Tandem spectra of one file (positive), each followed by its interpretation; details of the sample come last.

{"Spectrum": "S1", "ParentMz": 348.0705, "Z": "1+", "Ce": 35, "productMz": [97.0289,136.0625,348.0717], "intensity": [6.4,100.0,4.1], "ann": ["C5H5O2+","C5H6N5+","C10H15N5O7P+ (precursor)"]}
Tentatively adenosine 5'-monophosphate, Nc1ncnc2c1ncn2C1OC(COP(=O)(O)O)C(O)C1O or a related isomer (C10H14N5O7P, [M+H]+). A better scan would help confirm this. Estimated probability 0.59. RT 65 s.
Candidates, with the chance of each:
- adenosine 5'-monophosphate, Nc1ncnc2c1ncn2C1OC(COP(=O)(O)O)C(O)C1O as [M+H]+ 37%
- 2'-Adenylic acid, Nc1ncnc2c1ncn2C1OC(CO)C(O)C1OP(=O)(O)O as [M+H]+ 10%
- 3'-AMP, Nc1ncnc2c1ncn2C1OC(CO)C(OP(=O)(O)O)C1O as [M+H]+ 4%
- Nc1ncnc2c1ncn2C1OC(CO)C(O[P+](O)(O)O)C1O as [M]+ 3%
- Alpha-adenosine monophosphate, Nc1ncnc2ncn(C3OC(COP(=O)(O)O)C(O)C3O)c12 as [M+H]+ 3%
- none of these 43%

{"Spectrum": "S2", "ParentMz": 79.0220, "Ce": 35, "productMz": [61.0110,62.0188,62.9903,63.9982,79.0217], "intensity": [20.8,6.9,4.2,100.0,77.3], "ann": ["C2H5S+ (loss of H2O)","","CH3OS+ (loss of CH4)","","C2H7OS+ (precursor)"]}
Best ion formula, uncertain: C2H7OS+. Estimated probability 0.90. RT 73 s.
Candidates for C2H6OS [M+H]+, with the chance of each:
- Dimethyl sulfoxide, C[S+](C)[O-] 20%
- 2-Mercaptoethanol, OCCS 4%
- none of these 76%

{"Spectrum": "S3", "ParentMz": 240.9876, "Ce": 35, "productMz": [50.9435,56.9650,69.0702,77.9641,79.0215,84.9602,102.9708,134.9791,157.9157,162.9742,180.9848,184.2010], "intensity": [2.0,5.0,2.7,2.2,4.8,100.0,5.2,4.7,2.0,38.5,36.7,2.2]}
Reads as inorganic or metal-containing ion. Estimated probability 0.80. RT 64 s.

{"Spectrum": "S4", "ParentMz": 277.1031, "Ce": 35, "productMz": [57.0701,59.0495,79.0216,84.0448,85.0288,102.0555,130.0503,148.0610,168.0660,214.0718,235.1696,241.0827,259.0931,260.0772], "intensity": [9.1,11.3,4.5,100.0,3.1,23.4,38.3,33.8,5.6,4.5,7.5,7.8,5.3,3.8], "ann": ["C4H9+","C3H7O+","","C4H6NO+","","C4H8NO2+ (piece *CCC(N)C(=O)O)","C5H8NO3+ (piece *C(=O)CCC(N)C(=O)O)","C5H10NO4+ (piece *NC(CCC(=O)O)C(=O)O)","C8H10NO3+","C9H12NO5+ (loss of CH5NO2)","","C10H13N2O5+ (loss of 2 H2O)","C10H15N2O6+ (loss of H2O)",""]}
[M+H]+ of C10H16N2O7, probably .gamma.-Glutamyl-L-glutamic Acid, NC(CCC(=O)NC(CCC(=O)O)C(=O)O)C(=O)O. Likely class: Carboxylic acids and derivatives. Estimated probability 0.81. RT 65 s.
Candidates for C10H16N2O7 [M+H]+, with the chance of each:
- .gamma.-Glutamyl-L-glutamic Acid, NC(CCC(=O)NC(CCC(=O)O)C(=O)O)C(=O)O 81%
- Glu-glu, NC(CCC(=O)O)C(=O)NC(CCC(=O)O)C(=O)O 5%
- none of these 14%

{"Spectrum": "S5", "ParentMz": 73.0650, "Z": "1+", "Ce": 35, "productMz": [50.8540,53.2619,55.0546,57.0575,66.9757,73.0650], "intensity": [15.9,15.0,100.0,15.5,16.4,60.1], "ann": ["","","C4H7+ (loss of H2O)","","","C4H9O+ (precursor)"]}
The ion is C4H9O+. Estimated probability 0.95. RT 66 s.
Candidates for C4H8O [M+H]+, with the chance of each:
- 2-methylpropanal, CC(C)C=O 33%
- Butanone, CCC(C)=O 10%
- Butanal, CCCC=O 8%
- none of these 49%

{"Spectrum": "S6", "ParentMz": 348.0706, "Z": "1+", "Ce": 35, "productMz": [97.0289,136.0625,348.0716], "intensity": [6.6,100.0,4.3], "ann": ["C5H5O2+","C5H6N5+","C10H15N5O7P+ (precursor)"]}
Tentatively adenosine 5'-monophosphate, Nc1ncnc2c1ncn2C1OC(COP(=O)(O)O)C(O)C1O or a related isomer (C10H14N5O7P, [M+H]+). A better scan would help confirm this. Estimated probability 0.57. RT 70 s.
Candidates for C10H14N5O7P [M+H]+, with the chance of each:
- adenosine 5'-monophosphate, Nc1ncnc2c1ncn2C1OC(COP(=O)(O)O)C(O)C1O 37%
- 2'-Adenylic acid, Nc1ncnc2c1ncn2C1OC(CO)C(O)C1OP(=O)(O)O 14%
- 3'-AMP, Nc1ncnc2c1ncn2C1OC(CO)C(OP(=O)(O)O)C1O 4%
- Alpha-adenosine monophosphate, Nc1ncnc2ncn(C3OC(COP(=O)(O)O)C(O)C3O)c12 3%
- none of these 42%

{"Spectrum": "S7", "ParentMz": 79.0214, "Ce": 35, "productMz": [61.0110,62.0189,62.9903,63.9983,79.0218], "intensity": [19.9,6.5,4.4,100.0,78.6], "ann": ["C2H5S+ (loss of H2O)","","CH3OS+ (loss of CH4)","","C2H7OS+ (precursor)"]}
[M+H]+ of C2H6OS; probably Dimethyl sulfoxide, C[S+](C)[O-] or a near isomer. Estimated probability 0.87. RT 59 s.
Candidates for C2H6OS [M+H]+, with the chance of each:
- Dimethyl sulfoxide, C[S+](C)[O-] 45%
- none of these 55%

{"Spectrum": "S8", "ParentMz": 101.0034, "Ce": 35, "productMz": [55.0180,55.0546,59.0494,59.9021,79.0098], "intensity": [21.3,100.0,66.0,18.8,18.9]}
Best ion formula, uncertain: C2H6NaOS+. Possibly formed in the source. Much of the strong signal is not assigned to this ion. RT 69 s.

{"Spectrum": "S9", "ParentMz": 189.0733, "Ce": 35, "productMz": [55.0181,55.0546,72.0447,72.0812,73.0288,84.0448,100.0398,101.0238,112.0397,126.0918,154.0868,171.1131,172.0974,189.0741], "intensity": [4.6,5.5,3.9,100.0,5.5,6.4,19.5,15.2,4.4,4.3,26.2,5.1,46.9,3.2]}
Low-mass fragments fit 84.0448 C4H6NO+. The spectrum may be mixed. RT 68 s.

{"Spectrum": "S10", "ParentMz": 233.1749, "Ce": 35, "productMz": [57.0339,59.0494,61.0109,79.0217,79.0546,81.0173,81.0703,95.0857,137.1331,166.0674], "intensity": [33.7,11.5,4.0,100.0,5.1,2.7,95.6,10.9,34.5,2.7], "ann": ["C3H5O+","C3H7O+","","","C6H7+","","C6H9+","C7H11+","C10H17+ (loss of C2H8O4)",""]}
Best ion formula, uncertain: C12H25O4+. Estimated probability 0.86. RT 66 s.

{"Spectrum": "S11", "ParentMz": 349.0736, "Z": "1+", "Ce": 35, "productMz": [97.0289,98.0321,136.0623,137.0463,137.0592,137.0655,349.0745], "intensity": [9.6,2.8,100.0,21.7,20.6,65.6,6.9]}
Tentatively adenosine 5'-monophosphate, Nc1ncnc2c1ncn2C1OC(COP(=O)(O)O)C(O)C1O or a related isomer (C10H14N5O7P, [M+H]+). What was isolated is the M+1 isotope of that ion. Estimated probability 0.57. RT 71 s.

{"Spectrum": "S12", "ParentMz": 79.0214, "Ce": 35, "productMz": [61.0110,62.0188,62.9903,63.9982,79.0218], "intensity": [20.4,6.6,4.1,100.0,83.3], "ann": ["C2H5S+ (loss of H2O)","","CH3OS+ (loss of CH4)","","C2H7OS+ (precursor)"]}
[M+H]+ of C2H6OS; probably Dimethyl sulfoxide, C[S+](C)[O-] or a near isomer. Estimated probability 0.87. RT 63 s.
Candidates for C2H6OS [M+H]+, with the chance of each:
- Dimethyl sulfoxide, C[S+](C)[O-] 45%
- none of these 55%

{"Spectrum": "S13", "ParentMz": 73.0650, "Ce": 35, "productMz": [51.8274,52.1120,55.0546,56.0482,56.2987,61.0032,73.0650], "intensity": [15.4,15.1,100.0,13.2,12.5,14.1,38.2], "ann": ["","","C4H7+ (loss of H2O)","","","","C4H9O+ (precursor)"]}
Ion C4H9O+, likely [M+H]+ of C4H8O; structure open. A better scan would help confirm this. Estimated probability 0.90. RT 72 s.
Candidates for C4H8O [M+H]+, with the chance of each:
- Butanone, CCC(C)=O 28%
- 2-methylpropanal, CC(C)C=O 12%
- Tetrahydrofuran, C1CCOC1 6%
- 3-Buten-1-ol, C=CCCO 5%
- Cyclobutanol, OC1CCC1 3%
- none of these 46%

{"Spectrum": "S14", "ParentMz": 79.0214, "Ce": 35, "productMz": [61.0111,62.0189,62.9903,63.9983,79.0218], "intensity": [20.9,5.9,4.6,100.0,82.3], "ann": ["C2H5S+ (loss of H2O)","","CH3OS+ (loss of CH4)","","C2H7OS+ (precursor)"]}
[M+H]+ of C2H6OS; probably Dimethyl sulfoxide, C[S+](C)[O-] or a near isomer. Estimated probability 0.87. RT 67 s.
Candidates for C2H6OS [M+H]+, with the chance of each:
- Dimethyl sulfoxide, C[S+](C)[O-] 45%
- none of these 55%

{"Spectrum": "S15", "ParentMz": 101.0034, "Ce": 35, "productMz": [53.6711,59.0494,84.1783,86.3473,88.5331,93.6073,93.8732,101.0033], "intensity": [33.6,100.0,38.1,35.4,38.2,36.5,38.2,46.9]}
The ion is C2H6NaOS+. Another ion of the same compound would help confirm this. Much of the strong signal is not assigned to this ion. RT 65 s.

{"Spectrum": "S16", "ParentMz": 89.0599, "Z": "1+", "Ce": 35, "productMz": [57.9173,61.0288,65.9314,72.0813,89.0600], "intensity": [4.0,100.0,4.0,28.2,4.8], "ann": ["","C2H5O2+ (loss of C2H4)","","","C4H9O2+ (precursor)"]}
Ion C4H9O2+, likely [M+H]+ of C4H8O2; structure open. Estimated probability 0.71. RT 59 s.
Candidates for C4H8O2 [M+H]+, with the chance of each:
- Ethyl acetate, CCOC(C)=O 32%
- Isopropyl formate, CC(C)OC=O 14%
- none of these 54%

{"Spectrum": "S17", "ParentMz": 348.0704, "Z": "1+", "Ce": 35, "productMz": [97.0289,136.0623,348.0712], "intensity": [6.2,100.0,3.7], "ann": ["C5H5O2+","C5H6N5+","C10H15N5O7P+ (precursor)"]}
Tentatively adenosine 5'-monophosphate, Nc1ncnc2c1ncn2C1OC(COP(=O)(O)O)C(O)C1O or a related isomer (C10H14N5O7P, [M+H]+). A better scan would help confirm this. Estimated probability 0.57. RT 61 s.
Candidates, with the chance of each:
- adenosine 5'-monophosphate, Nc1ncnc2c1ncn2C1OC(COP(=O)(O)O)C(O)C1O as [M+H]+ 43%
- 2'-Adenylic acid, Nc1ncnc2c1ncn2C1OC(CO)C(O)C1OP(=O)(O)O as [M+H]+ 11%
- 3'-AMP, Nc1ncnc2c1ncn2C1OC(CO)C(OP(=O)(O)O)C1O as [M+H]+ 4%
- Alpha-adenosine monophosphate, Nc1ncnc2ncn(C3OC(COP(=O)(O)O)C(O)C3O)c12 as [M+H]+ 3%
- Nc1ncnc2c1ncn2C1OC(CO)C(O[P+](O)(O)O)C1O as [M]+ 3%
- none of these 36%

{"Spectrum": "S18", "ParentMz": 79.0214, "Ce": 35, "productMz": [61.0110,62.0189,62.9903,63.9983,79.0218], "intensity": [20.7,6.6,4.3,100.0,80.8], "ann": ["C2H5S+ (loss of H2O)","","CH3OS+ (loss of CH4)","","C2H7OS+ (precursor)"]}
[M+H]+ of C2H6OS; probably Dimethyl sulfoxide, C[S+](C)[O-] or a near isomer. Estimated probability 0.87. RT 70 s.
Candidates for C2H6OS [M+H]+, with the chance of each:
- Dimethyl sulfoxide, C[S+](C)[O-] 45%
- none of these 55%

{"Spectrum": "S19", "ParentMz": 247.1289, "Z": "1+", "Ce": 35, "productMz": [73.0288,84.0812,101.0238,129.1028,130.0868,147.1134,193.0979,211.1084,247.1297], "intensity": [5.2,100.0,10.1,20.7,17.6,10.4,2.1,14.4,19.4], "ann": ["C3H5O2+","C5H10N+","C4H5O3+ (piece *C(=O)CCC(=O)O)","C6H13N2O+","C6H12NO2+ (piece *C(CCCCN)C(=O)O)","C6H15N2O2+ (piece *NC(CCCCN)C(=O)O)","","C10H15N2O3+ (loss of 2 H2O)","C10H19N2O5+ (precursor)"]}
[M+H]+ of C10H18N2O5, probably 6-amino-2-(3-carboxypropanoylamino)hexanoic acid, NCCCCC(NC(=O)CCC(=O)O)C(=O)O. Likely class: Carboxylic acids and derivatives. Estimated probability 0.71. RT 67 s.
Candidates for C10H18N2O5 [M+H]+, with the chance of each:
- 6-amino-2-(3-carboxypropanoylamino)hexanoic acid, NCCCCC(NC(=O)CCC(=O)O)C(=O)O 71%
- none of these 29%

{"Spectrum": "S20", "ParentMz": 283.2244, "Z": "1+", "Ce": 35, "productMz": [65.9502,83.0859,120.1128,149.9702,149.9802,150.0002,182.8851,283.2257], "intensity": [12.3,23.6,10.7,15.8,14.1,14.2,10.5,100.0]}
The ion is C15H32NaO3+. Another ion of the same compound would help confirm this. RT 66 s.

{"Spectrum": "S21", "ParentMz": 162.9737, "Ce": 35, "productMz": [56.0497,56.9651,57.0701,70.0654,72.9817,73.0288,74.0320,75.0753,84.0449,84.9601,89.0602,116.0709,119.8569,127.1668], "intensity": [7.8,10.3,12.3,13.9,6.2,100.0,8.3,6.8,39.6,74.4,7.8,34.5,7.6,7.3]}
No confident match or formula. RT 64 s.

{"Spectrum": "S22", "ParentMz": 462.2196, "Z": "1+", "Ce": 35, "productMz": [73.0471,82.0654,128.0712,167.0559,173.0927,199.1087,239.1038,244.1298,262.1408,302.1359,359.0299,373.1723,429.0894,462.2216], "intensity": [16.0,14.4,100.0,10.4,98.5,17.8,21.2,9.2,18.2,25.3,21.2,52.5,16.7,40.8], "ann": ["","C5H8N+","C6H10NO2+","C5H11O6+","C7H13N2O3+","C9H15N2O3+","C11H15N2O4+","C10H18N3O4+","C10H20N3O5+","C12H20N3O6+","","C15H25N4O7+ (loss of C3H7NO2)","","C18H32N5O9+ (precursor)"]}
Tentatively Ala-gamma-Glu-meso-Dap-Ala, CC(N)C(=O)NC(CCC(=O)NC(CCCC(N)C(=O)O)C(=O)NC(C)C(=O)O)C(=O)O or a related isomer (C18H31N5O9, [M+H]+). Likely class: Carboxylic acids and derivatives. Estimated probability 0.67. RT 64 s.
Candidates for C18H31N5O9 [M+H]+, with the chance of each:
- Ala-gamma-Glu-meso-Dap-Ala, CC(N)C(=O)NC(CCC(=O)NC(CCCC(N)C(=O)O)C(=O)NC(C)C(=O)O)C(=O)O 67%
- none of these 33%

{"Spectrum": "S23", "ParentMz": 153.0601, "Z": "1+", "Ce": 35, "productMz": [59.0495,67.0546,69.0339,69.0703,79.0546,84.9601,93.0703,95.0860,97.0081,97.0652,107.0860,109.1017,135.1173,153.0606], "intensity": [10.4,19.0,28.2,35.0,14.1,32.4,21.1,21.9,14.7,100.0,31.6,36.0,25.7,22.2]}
The ion is C5H6N5O+. What was isolated is the M+1 isotope of that ion. The spectrum may be mixed. RT 73 s.

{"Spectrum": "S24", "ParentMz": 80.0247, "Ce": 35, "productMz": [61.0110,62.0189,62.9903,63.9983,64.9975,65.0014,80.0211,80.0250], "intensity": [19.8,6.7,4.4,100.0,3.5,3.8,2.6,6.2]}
[M+H]+ of C2H6OS, probably Dimethyl sulfoxide, C[S+](C)[O-]. What was isolated is the M+1 isotope of that ion. Estimated probability 0.84. RT 62 s.

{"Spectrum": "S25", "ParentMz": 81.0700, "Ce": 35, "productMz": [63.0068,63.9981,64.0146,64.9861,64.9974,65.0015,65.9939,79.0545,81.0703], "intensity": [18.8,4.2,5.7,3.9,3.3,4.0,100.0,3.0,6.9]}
Best ion formula, uncertain: C6H9+. A better scan would help confirm this. Much of the strong signal is not assigned to this ion. The spectrum may be mixed. RT 65 s.

{"Spectrum": "S26", "ParentMz": 79.0221, "Ce": 35, "productMz": [61.0111,62.0189,62.9903,63.9982,79.0218], "intensity": [20.8,7.4,4.0,100.0,81.4], "ann": ["C2H5S+ (loss of H2O)","","CH3OS+ (loss of CH4)","","C2H7OS+ (precursor)"]}
Best ion formula, uncertain: C2H7OS+. Estimated probability 0.90. RT 62 s.
Candidates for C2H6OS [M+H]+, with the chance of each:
- Dimethyl sulfoxide, C[S+](C)[O-] 20%
- 2-Mercaptoethanol, OCCS 4%
- none of these 76%

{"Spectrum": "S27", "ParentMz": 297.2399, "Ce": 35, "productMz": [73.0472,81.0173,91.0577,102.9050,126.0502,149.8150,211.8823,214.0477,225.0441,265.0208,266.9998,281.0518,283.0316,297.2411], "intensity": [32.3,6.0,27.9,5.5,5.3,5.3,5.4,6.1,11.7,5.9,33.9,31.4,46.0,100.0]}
The ion is C16H34NaO3+. Another ion of the same compound would help confirm this. Much of the strong signal is not assigned to this ion. RT 70 s.

{"Spectrum": "S28", "ParentMz": 325.0881, "Z": "1+", "Ce": 35, "productMz": [97.0287,174.0393], "intensity": [2.8,100.0], "ann": ["","C5H5N5NaO+"]}
Best ion formula, uncertain: C10H10N10NaO2+. Estimated probability 0.81. RT 71 s.

{"Spectrum": "S29", "ParentMz": 179.0171, "Z": "1+", "Ce": 35, "productMz": [101.0037,137.0121], "intensity": [100.0,2.3], "ann": ["C2H6NaOS+ (loss of C2H6OS)",""]}
Best ion formula, uncertain: C4H12NaO2S2+. Estimated probability 0.81. RT 62 s.

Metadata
Organism: Vibrio cholerae
Instrument: Thermo Fusion Orbitrap
Strain: N16961 background
Method: rp pos
Material: bacterial cells
Sample: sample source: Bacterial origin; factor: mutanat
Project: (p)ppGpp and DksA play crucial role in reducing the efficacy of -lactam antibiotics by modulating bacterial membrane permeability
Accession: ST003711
